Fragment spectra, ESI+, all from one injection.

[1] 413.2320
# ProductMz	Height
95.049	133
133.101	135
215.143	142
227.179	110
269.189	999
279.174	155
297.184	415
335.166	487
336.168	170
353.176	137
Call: Tentative composition C25H33O5+. Observed at 10.5 min.
Annotated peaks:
95.049 C6H7O+
133.101 C10H13+
215.143 C15H19O+
227.179 C17H23+
269.189 C19H25O+
279.174 C20H23O+
297.184 C20H25O2+

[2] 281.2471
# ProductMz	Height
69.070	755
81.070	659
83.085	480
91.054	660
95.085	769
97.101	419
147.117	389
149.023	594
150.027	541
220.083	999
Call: The ion is C18H33O2+. Observed at 10.5 min.
Annotated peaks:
69.070 C5H9+
81.070 C6H9+
83.085 C6H11+
91.054 C7H7+
95.085 C7H11+
97.101 C7H13+
147.117 C11H15+

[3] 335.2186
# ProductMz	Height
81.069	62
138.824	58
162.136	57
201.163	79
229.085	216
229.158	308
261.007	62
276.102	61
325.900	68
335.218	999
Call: The ion is C18H32NaO4+. Another ion of the same compound would help confirm this. Observed at 10.5 min.

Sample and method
Organisms in the study include: Aspergillaceae sp., Meruliaceae sp.
Instrument: Q Exactive Plus
Study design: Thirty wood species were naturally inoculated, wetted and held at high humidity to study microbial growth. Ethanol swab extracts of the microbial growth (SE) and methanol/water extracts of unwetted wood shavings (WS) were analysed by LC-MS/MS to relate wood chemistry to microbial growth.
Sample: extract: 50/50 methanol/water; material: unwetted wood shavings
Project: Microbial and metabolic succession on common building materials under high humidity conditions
